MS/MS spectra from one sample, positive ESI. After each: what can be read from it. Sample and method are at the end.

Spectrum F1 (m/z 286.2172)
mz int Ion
69.0689 6 C5H9+
123.1229 3
145.1001 4 C11H13+
160.0967 4
176.1094 26
177.1130 5
188.1042 32
189.1125 4
202.1235 100 C13H16NO+
203.1285 15
216.1370 13 C14H18NO+
217.1468 4
230.1504 12
286.2177 57 precursor
Call: Tentative composition C19H28NO+. Estimated probability 0.74. It comes off at 16.4 min.

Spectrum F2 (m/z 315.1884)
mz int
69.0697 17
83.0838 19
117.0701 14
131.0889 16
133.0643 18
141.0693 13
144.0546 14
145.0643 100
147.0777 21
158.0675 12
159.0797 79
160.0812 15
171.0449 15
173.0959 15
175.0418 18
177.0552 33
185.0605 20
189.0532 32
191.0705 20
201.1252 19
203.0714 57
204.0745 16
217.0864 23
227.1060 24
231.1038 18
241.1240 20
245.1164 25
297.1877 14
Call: Probably not a sample metabolite as such: calcium adduct ion, CaC15H31O4+. Estimated probability 0.67. It comes off at 13.3 min.

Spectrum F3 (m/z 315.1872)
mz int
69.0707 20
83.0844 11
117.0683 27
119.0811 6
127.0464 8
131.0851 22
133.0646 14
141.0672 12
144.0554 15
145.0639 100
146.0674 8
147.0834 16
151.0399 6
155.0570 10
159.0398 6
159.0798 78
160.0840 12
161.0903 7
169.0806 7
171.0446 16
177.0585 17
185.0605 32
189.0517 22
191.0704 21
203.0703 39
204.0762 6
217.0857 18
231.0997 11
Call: Probably not a sample metabolite as such: calcium adduct ion, CaC15H31O4+. Estimated probability 0.67. It comes off at 16.0 min.

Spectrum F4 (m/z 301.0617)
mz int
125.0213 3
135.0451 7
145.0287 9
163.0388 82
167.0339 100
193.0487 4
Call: Likely metal adduct ion. Estimated probability 0.67. It comes off at 10.4 min.

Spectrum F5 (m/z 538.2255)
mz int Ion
85.0258 6
109.0251 9
131.0560 6
132.0644 5
137.0605 100 C8H9O2+
138.0603 9
145.0484 5 C6H9O4+
161.0630 9
163.0768 40 C10H11O2+
175.0760 86 C11H11O2+
176.0775 16
187.0729 4
189.1230 4
193.1003 6 C15H13+
279.0904 4
291.0987 12 C19H15O3+
292.1092 4
295.1354 5
311.1283 33 C19H19O4+
312.1313 11
323.1290 29
324.1335 4
325.1355 7
331.1639 4
341.1414 9
Call: [M+NH4]+ of C26H32O11; a weak lead is COc1cc(C2Oc3c(OC)cc(C=CCO)cc3C2COC2OC(CO)C(O)C(O)C2O)ccc1O or something close to it. Class: 2-arylbenzofuran flavonoids. Estimated probability 0.51. It comes off at 6.4 min.
Possible structures for C26H32O11 [M+NH4]+ (probability): Dehydrodiconiferyl alcohol 4-O-beta-D-glucopyranoside, COc1cc(C2Oc3c(OC)cc(C=CCO)cc3C2CO)ccc1OC1OC(CO)C(O)C(O)C1O (0.30); COc1cc(C2Oc3c(OC)cc(C=CCO)cc3C2COC2OC(CO)C(O)C(O)C2O)ccc1O (0.05); COc1cc(C2Oc3c(OC)cc(C=CCOC4OC(CO)C(O)C(O)C4O)cc3C2CO)ccc1O (0.05); none of these (0.60)

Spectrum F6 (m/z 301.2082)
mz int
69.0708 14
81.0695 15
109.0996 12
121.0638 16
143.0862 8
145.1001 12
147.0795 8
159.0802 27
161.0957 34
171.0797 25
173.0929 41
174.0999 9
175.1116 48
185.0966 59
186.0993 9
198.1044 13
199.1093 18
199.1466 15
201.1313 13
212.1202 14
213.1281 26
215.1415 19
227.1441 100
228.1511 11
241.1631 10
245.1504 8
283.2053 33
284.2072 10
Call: Probably not a sample metabolite as such: calcium adduct ion, CaC18H31N+. Estimated probability 0.57. It comes off at 15.8 min.

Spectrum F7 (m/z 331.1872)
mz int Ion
67.0527 10 C5H7+
81.0708 8 C6H9+
83.0854 9 C6H11+
95.0873 10 C7H11+
109.1012 100 C8H13+
110.1059 5
127.0386 15 C6H7O3+
159.0778 8
171.0857 7
177.0897 6 C11H13O2+
179.0677 8
187.0812 6
189.0862 7
189.1624 42 C14H21+
203.0720 5 C12H11O3+
205.0871 13 C12H13O3+
217.0832 8 C13H13O3+
228.0839 7
229.0870 7 C14H13O3+
231.1027 7 C14H15O3+
243.1009 13 C15H15O3+
245.1205 13
247.0949 6 C14H15O4+
261.1160 5
273.1453 7 C17H21O3+
285.1767 8
313.1774 7 C20H25O3+
315.1953 11
Call: Tentative composition C20H27O4+. Estimated probability 0.55. It comes off at 15.5 min.

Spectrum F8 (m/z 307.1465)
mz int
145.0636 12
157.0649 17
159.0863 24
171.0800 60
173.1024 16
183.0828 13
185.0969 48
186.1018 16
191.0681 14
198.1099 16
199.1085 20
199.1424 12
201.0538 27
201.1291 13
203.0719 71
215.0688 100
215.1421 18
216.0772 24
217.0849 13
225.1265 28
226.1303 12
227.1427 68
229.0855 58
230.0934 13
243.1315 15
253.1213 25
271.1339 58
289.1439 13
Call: Probably not a sample metabolite as such: calcium adduct ion, CaC15H25NO3+. Estimated probability 0.63. It comes off at 9.8 min.

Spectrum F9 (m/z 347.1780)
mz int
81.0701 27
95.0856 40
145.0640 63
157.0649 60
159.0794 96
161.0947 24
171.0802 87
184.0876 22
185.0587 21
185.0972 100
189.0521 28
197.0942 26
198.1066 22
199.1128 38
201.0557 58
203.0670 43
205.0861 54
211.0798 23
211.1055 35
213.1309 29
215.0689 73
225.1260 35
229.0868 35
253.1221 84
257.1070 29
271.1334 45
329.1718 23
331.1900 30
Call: Probably not a sample metabolite as such: calcium adduct ion, CaC16H27N4O2+. Estimated probability 0.51. It comes off at 9.7 min.

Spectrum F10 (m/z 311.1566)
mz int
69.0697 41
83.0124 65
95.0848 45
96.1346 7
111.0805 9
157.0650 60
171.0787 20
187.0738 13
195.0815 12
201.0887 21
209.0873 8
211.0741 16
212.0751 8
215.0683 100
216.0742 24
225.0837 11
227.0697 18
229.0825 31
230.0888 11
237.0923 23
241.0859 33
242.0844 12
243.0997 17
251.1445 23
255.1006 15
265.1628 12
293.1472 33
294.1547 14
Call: Probably not a sample metabolite as such: calcium adduct ion, CaC15H27O4+. Estimated probability 0.54. It comes off at 16.6 min.

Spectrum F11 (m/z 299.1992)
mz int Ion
69.0683 6 C5H9+
107.0946 6
171.0917 7
197.0937 17 C14H13O+
197.1244 9
211.1086 14
212.1155 7
223.1047 8
224.1148 8
225.1313 15
226.1354 17
229.0459 7
237.1289 7 C17H17O+
238.1346 17
239.1444 46 C17H19O+
240.1395 14
256.1376 7
279.2434 7
281.1885 100 C20H25O+
282.1916 19
282.2464 10
286.0464 13
286.2162 6
299.2022 63 precursor
Call: Tentative composition C20H27O2+. Estimated probability 0.55. It comes off at 11.0 min.

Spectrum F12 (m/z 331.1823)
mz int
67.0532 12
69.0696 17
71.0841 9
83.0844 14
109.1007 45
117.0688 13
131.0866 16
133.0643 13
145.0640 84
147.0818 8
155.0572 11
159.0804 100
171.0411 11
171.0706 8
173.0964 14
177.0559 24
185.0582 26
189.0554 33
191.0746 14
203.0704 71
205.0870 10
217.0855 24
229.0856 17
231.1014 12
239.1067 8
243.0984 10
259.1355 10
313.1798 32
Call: Probably not a sample metabolite as such: calcium adduct ion, CaC15H31O5+. Estimated probability 0.54. It comes off at 13.5 min.

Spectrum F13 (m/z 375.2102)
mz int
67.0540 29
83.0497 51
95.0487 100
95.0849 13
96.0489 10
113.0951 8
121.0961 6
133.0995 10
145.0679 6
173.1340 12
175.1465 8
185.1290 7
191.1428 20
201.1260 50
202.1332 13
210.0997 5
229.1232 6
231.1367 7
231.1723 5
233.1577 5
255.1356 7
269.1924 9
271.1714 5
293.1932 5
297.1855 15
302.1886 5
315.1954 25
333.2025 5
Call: Tentative composition C29H27+. Possibly formed in the source. Much of the strong signal is not assigned to this ion. It comes off at 13.2 min.

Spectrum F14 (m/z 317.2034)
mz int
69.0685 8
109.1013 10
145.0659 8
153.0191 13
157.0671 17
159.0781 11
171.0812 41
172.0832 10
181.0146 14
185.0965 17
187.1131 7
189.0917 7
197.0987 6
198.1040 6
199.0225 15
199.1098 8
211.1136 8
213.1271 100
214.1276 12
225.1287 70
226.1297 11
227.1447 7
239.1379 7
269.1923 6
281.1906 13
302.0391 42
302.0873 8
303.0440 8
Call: Probably not a sample metabolite as such: calcium adduct ion, CaC15H33O4+. Estimated probability 0.58. It comes off at 8.9 min.

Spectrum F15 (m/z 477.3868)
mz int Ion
81.0694 4
95.0849 4
105.0685 5 C8H9+
109.1002 6 C8H13+
119.0848 12 C9H11+
123.1158 6 C9H15+
133.1017 4 C10H13+
137.1297 4
147.1166 13 C11H15+
148.1180 3
149.1314 4 C11H17+
161.1338 9 C12H17+
163.1466 4
203.1791 63 C15H23+
204.1839 10
221.1902 100 C15H25O+
222.1925 18
Call: Tentative composition C30H53O4+. Estimated probability 0.66. It comes off at 13.8 min.

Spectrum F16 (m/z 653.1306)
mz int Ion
71.0472 5 C4H7O+
85.0300 12 C4H5O2+
129.0536 5 C6H9O3+
163.0366 6
301.0708 100 C16H13O6+
302.0788 19
477.1009 9 C22H21O12+
477.1808 5
533.0770 5
534.0835 5
653.1360 35 precursor
Call: Tentative composition C28H29O18+. A better scan would help confirm this. Estimated probability 0.67. It comes off at 5.8 min.
Possible structures for C28H28O18 [M+H]+ (probability): COc1cc(-c2cc(=O)c3c(O)cc(OC(=O)C4OC(OC(=O)C5OC(O)C(O)C(O)C5O)C(O)C(O)C4O)cc3o2)ccc1O (0.26); none of these (0.74)

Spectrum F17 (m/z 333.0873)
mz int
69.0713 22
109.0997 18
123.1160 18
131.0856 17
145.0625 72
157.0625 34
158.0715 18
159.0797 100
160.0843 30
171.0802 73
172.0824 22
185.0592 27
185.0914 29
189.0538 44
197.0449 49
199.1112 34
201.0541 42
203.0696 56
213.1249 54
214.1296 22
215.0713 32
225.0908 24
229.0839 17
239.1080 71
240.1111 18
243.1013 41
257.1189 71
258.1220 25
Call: Probably not a sample metabolite as such: calcium adduct ion, CaC12H21O8+. Estimated probability 0.55. It comes off at 9.3 min.

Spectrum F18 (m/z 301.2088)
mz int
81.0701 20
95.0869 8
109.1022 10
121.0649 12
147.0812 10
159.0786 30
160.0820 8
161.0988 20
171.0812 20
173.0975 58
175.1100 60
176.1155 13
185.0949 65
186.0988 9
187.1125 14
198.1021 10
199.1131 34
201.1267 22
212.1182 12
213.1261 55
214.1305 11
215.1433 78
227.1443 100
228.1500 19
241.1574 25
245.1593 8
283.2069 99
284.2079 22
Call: Probably not a sample metabolite as such: calcium adduct ion, CaC18H31N+. Estimated probability 0.57. It comes off at 13.4 min.

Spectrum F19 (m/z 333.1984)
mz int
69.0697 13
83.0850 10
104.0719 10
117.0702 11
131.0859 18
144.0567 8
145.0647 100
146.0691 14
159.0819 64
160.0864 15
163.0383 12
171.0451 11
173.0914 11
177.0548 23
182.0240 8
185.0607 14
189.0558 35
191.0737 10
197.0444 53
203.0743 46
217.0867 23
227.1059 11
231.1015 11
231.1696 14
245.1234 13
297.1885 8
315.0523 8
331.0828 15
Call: Probably not a sample metabolite as such: calcium adduct ion, CaC18H31NO2+. Estimated probability 0.61. It comes off at 9.5 min.

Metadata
Species: Eremophila virens
MS platform: micrOTOF-Q II
Run details: material: leaf extract; phylogenetic clade: h14; setting: eremean
Data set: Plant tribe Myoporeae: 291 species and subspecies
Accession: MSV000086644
